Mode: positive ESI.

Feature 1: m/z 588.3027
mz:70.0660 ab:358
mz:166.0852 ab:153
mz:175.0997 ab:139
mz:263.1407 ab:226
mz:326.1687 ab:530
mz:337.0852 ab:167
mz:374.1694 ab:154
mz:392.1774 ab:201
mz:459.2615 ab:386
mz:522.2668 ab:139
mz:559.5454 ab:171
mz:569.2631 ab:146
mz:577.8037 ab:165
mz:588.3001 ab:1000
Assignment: Neutral losses: C5H7NO3 to 459.2615. tR 5.0 min.

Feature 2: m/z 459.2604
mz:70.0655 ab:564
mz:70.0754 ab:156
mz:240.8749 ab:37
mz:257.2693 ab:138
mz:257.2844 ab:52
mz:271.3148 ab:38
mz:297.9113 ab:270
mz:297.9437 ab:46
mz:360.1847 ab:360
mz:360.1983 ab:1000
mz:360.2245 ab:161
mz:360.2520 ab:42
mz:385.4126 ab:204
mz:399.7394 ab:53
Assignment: The ion is C24H35N4O5+. This scan alone may not settle the call. Some main peaks are unassigned, so the spectrum may be mixed. tR 5.1 min.

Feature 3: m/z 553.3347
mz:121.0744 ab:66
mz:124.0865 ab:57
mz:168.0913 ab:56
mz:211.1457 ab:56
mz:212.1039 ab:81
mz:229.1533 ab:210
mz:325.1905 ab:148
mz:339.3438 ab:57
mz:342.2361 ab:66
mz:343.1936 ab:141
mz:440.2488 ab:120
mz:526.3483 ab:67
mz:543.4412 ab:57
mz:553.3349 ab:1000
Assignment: Best ion formula, uncertain: C26H45N6O7+. tR 4.8 min.
Fragment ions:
  124.0865 = C6H10N3+
  342.2361 = C12H32N5O6+
  343.1936 = C10H27N6O7+
  440.2488 = C20H34N5O6+
  553.3349 = C26H45N6O7+ precursor
Candidates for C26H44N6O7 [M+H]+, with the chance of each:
  CCC(C)C(NC(=O)C(N)CC(N)=O)C(=O)N1CCCC1C(=O)N1CCCC1C(=O)NC(CC(C)C)C(=O)O 0.19
  CCC(C)C(NC(=O)C1CCCN1)C(=O)NC(CC(N)=O)C(=O)N1CCCC1C(=O)NC(CC(C)C)C(=O)O (in silico) 0.03
  not listed 0.78

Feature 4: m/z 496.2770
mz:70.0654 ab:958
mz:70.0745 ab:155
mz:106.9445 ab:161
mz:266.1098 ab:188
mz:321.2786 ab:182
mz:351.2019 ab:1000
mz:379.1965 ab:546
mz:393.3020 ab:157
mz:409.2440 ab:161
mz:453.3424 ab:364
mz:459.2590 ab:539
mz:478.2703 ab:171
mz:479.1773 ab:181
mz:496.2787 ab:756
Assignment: Best ion formula, uncertain: C23H38N5O7+. This spectrum alone may not be enough to confirm it. tR 5.0 min.
Fragment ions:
  70.0654 = C4H8N+
  266.1098 = C7H16N5O6+
  351.2019 = C17H27N4O4+
  379.1965 = C18H27N4O5+
  409.2440 = C20H33N4O5+ (C3H5NO2 lost)
  496.2787 = C23H38N5O7+ precursor

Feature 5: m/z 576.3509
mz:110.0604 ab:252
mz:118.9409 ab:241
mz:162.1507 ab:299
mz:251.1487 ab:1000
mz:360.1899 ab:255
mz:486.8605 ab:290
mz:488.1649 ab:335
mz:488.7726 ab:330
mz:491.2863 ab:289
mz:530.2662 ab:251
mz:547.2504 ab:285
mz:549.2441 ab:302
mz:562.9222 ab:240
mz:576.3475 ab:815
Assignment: Best ion formula, uncertain: C28H46N7O6+. This scan alone may not settle the call. Some main peaks are unassigned, so the spectrum may be mixed. tR 4.9 min.

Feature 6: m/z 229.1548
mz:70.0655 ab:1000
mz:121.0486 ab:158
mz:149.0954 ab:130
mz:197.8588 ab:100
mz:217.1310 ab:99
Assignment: C11H21N2O3+; most likely C11H20N2O3 as [M+H]+. No structure assigned. Class: Carboxylic acids and derivatives. tR 4.6 min.
Fragment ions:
  70.0655 = C4H8N+
  149.0954 = C10H13O+ (CH8N2O2 lost)
Candidates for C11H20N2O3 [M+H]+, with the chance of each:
  Pro-ile, CCC(C)C(NC(=O)C1CCCN1)C(=O)O 0.18
  not listed 0.82

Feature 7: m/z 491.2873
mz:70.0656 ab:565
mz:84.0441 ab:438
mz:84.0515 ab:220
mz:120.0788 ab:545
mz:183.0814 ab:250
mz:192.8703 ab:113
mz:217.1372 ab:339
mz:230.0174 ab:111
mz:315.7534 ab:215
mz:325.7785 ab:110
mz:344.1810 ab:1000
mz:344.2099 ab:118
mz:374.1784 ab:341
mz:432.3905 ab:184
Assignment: Best ion formula, uncertain: C25H39N4O6+. This spectrum alone may not be enough to confirm it. tR 4.9 min.
Fragment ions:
  70.0656 = C4H8N+
  84.0441 = C4H6NO+
  183.0814 = C13H11O+
  344.1810 = C15H26N3O6+
  344.2099 = C23H26N3+

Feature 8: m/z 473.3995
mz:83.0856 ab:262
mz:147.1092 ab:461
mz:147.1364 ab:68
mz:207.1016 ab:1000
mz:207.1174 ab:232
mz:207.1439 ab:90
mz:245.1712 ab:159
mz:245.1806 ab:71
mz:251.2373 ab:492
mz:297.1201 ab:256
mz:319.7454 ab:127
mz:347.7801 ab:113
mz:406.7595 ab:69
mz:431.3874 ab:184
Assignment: [M+H]+ of C31H52O3; a weak lead is alpha-TOCHOPHERYL ACETATE, CC(=O)Oc1c(C)c(C)c2c(c1C)CCC(C)(CCCC(C)CCCC(C)CCCC(C)C)O2 or something close to it. Class: Prenol lipids. tR 5.2 min.
Fragment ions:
  83.0856 = C6H11+
  207.1016 = C12H15O3+
  207.1174 = C16H15+
  251.2373 = C17H31O+
  431.3874 = C29H51O2+ (C2H2O lost)
Candidates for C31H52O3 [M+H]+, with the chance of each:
  alpha-TOCHOPHERYL ACETATE, CC(=O)Oc1c(C)c(C)c2c(c1C)CCC(C)(CCCC(C)CCCC(C)CCCC(C)C)O2 0.54
  CC(=O)Oc1c(C)c(C)c2c(c1C)C(C)C(C)(CCCC(C)CCCC(C)CCCC(C)C)O2 0.04
  not listed 0.42

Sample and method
Species: Bacillus subtilis
MS platform: 6545 Q-TOF LC/MS
Study design: Bacillus subtilis 3610 was grown with or without the tetrazolium salt TTC, which induces antimicrobial activity against Ralstonia solanacearum. Extracts were profiled by LC-MS and molecular networking to find induced metabolites.
Preparation in this study: Culture extracts analysed by LC-MS/MS on an Agilent 6545 Q-TOF.
Strain: NCIB 3610
Title: Bacillus subtilis 3610 TTC induction preliminary results v1
Tags: Bacillus, Tetrazolium salt, Antagonism, Antimicrobial induction
Accession: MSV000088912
